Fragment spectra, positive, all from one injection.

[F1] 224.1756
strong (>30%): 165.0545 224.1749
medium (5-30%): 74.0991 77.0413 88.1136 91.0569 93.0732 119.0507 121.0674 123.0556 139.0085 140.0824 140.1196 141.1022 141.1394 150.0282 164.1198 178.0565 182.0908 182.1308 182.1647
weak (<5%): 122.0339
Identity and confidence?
Losses from the precursor: C2H2O to 182.1647. Low-mass fragments fit 141.1394 C8H17N2+. Eluted at 17.9 min.

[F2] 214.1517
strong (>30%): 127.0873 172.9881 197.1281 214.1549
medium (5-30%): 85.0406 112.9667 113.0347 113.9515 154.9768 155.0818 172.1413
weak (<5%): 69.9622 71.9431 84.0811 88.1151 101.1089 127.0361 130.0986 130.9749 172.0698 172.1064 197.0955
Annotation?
Ion C10H20N3O2+, likely [M+H]+ of C10H19N3O2; structure open. Eluted at 17.0 min.
Assigned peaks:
- m/z 84.0811 C5H10N+
- m/z 85.0406 C3H5N2O+
- m/z 113.0347 C4H5N2O2+
- m/z 127.0873 C6H11N2O+ loss of C4H9NO
- m/z 155.0818 C7H11N2O2+ loss of C3H9N
- m/z 197.1281 C10H17N2O2+ loss of NH3
- m/z 214.1549 C10H20N3O2+ (precursor)

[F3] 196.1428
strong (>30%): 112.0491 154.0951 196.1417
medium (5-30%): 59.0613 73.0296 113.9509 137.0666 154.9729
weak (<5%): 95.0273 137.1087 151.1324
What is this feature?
Low-mass fragments fit 59.0613 C2H7N2+. Eluted at 17.9 min.

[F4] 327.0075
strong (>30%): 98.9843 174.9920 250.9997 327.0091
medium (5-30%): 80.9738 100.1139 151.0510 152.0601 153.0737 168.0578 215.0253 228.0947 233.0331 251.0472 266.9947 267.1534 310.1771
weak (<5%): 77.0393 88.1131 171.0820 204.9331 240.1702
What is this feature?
Ion C9H19Cl3O4P+, likely [M+H]+ of C9H18Cl3O4P; structure open. Eluted at 18.2 min.
Structure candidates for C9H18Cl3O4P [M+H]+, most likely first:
- 0.15 Tris(1-chloro-2-propyl)phosphate, CC(CCl)OP(=O)(OC(C)CCl)OC(C)CCl
- 0.03 Tris(3-chloropropyl) phosphate, O=P(OCCCCl)(OCCCCl)OCCCCl
- 0.82 something else

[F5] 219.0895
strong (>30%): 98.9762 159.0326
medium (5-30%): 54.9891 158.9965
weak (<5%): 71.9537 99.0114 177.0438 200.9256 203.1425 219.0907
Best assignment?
Reads as metal adduct ion. Eluted at 17.8 min.

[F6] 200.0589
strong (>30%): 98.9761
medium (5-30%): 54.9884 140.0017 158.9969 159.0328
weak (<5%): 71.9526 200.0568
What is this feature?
Reads as calcium adduct ion (CaC7H14NO3+). Eluted at 18.1 min.

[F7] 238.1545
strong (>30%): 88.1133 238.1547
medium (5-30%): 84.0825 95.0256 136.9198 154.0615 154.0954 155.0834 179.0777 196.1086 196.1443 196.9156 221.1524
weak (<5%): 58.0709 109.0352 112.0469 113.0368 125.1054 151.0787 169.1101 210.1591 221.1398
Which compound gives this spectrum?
Ion formula probably C12H20N3O2+. Another ion of the same compound would help confirm this. Eluted at 17.9 min.

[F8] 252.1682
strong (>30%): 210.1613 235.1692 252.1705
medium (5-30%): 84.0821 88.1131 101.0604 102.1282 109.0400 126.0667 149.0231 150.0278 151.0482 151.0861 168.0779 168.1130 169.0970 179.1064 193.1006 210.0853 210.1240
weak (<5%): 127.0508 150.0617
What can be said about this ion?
Low-mass fragments fit 102.1282 C6H16N+, 101.0604 C5H9O2+, 88.1131 C5H14N+. Eluted at 17.6 min.

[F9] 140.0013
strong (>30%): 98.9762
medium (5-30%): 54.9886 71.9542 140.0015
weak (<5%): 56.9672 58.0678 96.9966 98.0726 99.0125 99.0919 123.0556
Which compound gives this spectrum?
Reads as inorganic or metal-containing ion. Eluted at 18.0 min.

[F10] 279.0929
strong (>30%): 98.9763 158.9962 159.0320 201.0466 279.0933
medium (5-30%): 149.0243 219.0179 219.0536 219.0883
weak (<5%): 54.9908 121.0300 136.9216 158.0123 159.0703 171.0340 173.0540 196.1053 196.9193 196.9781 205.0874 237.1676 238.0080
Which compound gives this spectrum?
Composition C18H16OP+; not identified further. Some main peaks are unassigned, so the spectrum may be mixed. Eluted at 18.1 min.

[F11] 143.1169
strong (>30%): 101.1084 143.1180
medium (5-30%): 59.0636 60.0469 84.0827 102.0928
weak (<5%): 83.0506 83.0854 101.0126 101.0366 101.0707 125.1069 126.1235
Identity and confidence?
Composition C7H15N2O+; not identified further. Eluted at 17.8 min.

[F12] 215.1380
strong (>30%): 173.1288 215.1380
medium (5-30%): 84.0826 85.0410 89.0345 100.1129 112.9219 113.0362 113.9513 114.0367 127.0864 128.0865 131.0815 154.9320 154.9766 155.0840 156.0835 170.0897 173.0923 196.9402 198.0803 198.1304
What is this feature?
Ion formula probably C10H19N2O3+. Another ion of the same compound would help confirm this. Eluted at 18.0 min.

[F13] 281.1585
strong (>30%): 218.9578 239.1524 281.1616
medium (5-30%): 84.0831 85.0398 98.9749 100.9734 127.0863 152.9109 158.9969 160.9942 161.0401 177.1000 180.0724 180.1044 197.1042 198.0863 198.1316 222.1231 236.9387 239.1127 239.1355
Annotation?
Losses from the precursor: C3H6 to 239.1127. Low-mass fragments fit 85.0398 C3H5N2O+. Eluted at 18.1 min.

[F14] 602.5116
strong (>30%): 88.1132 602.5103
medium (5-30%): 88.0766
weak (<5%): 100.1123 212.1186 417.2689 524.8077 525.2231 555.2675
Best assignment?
Candidate ion formulas, none certain: C38H68NO4+ (69% of fragment height). Low-mass fragments fit 88.1132 C5H14N+, 88.0766 C4H10NO+. Eluted at 16.7 min.

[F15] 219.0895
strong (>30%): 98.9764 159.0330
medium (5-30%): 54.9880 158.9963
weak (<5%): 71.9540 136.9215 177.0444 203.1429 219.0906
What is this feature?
Reads as metal adduct ion. Eluted at 18.1 min.

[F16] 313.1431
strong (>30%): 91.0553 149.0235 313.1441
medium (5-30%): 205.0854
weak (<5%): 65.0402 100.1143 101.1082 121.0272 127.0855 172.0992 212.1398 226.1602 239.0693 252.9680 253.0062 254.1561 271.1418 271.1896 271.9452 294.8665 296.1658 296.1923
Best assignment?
Likely Benzyl butyl phthalate, CCCCOC(=O)c1ccccc1C(=O)OCc1ccccc1 or a close isomer (C19H20O4, [M+H]+). Eluted at 18.1 min.
Structure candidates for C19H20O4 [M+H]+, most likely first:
- 0.45 Benzyl butyl phthalate, CCCCOC(=O)c1ccccc1C(=O)OCc1ccccc1
- 0.55 something else
Assigned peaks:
- m/z 91.0553 C7H7+
- m/z 149.0235 C8H5O3+
- m/z 205.0854 C12H13O3+
- m/z 313.1441 C19H21O4+ (precursor)

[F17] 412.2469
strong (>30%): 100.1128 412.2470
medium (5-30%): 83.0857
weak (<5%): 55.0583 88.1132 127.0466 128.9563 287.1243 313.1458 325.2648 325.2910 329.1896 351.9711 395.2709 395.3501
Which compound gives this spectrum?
Ion formula probably C25H34NO4+. This scan alone may not settle the call. Eluted at 17.9 min.
Assigned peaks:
- m/z 83.0857 C6H11+
- m/z 100.1128 C6H14N+
- m/z 412.2470 C25H34NO4+ (precursor)

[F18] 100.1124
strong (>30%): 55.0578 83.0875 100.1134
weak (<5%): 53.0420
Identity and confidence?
Composition C6H14N+; not identified further. Eluted at 18.0 min.

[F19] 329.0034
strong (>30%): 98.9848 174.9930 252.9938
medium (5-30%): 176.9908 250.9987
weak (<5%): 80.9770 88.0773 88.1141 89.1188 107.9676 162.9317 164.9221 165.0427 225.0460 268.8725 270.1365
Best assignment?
Ion formula probably C9H19Cl3O4P+. The selected precursor is its M+2 isotope peak. Eluted at 17.9 min.

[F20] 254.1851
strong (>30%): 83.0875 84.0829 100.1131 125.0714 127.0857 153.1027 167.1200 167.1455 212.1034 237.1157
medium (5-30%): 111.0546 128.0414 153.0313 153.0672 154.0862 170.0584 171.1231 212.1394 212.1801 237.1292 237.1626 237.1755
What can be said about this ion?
Losses from the precursor: C3H6 to 212.1394. Low-mass fragments fit 125.0714 C6H9N2O+, 100.1131 C6H14N+. Eluted at 17.9 min.

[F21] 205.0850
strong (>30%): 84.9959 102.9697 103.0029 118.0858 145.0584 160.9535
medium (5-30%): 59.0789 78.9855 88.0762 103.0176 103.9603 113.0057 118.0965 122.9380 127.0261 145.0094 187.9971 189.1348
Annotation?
Low-mass fragments fit 118.0965 C4H12N3O+, 88.0762 C4H10NO+. Eluted at 18.2 min.

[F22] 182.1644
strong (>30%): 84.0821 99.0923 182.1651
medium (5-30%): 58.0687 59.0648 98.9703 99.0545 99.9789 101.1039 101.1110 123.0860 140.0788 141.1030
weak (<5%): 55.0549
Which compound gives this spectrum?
Ion formula probably C10H20N3+. This scan alone may not settle the call. Eluted at 17.9 min.

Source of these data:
Species: Homo sapiens
Clinical group: healthy control
Material: plasma
Treatment: peak exercise
Method: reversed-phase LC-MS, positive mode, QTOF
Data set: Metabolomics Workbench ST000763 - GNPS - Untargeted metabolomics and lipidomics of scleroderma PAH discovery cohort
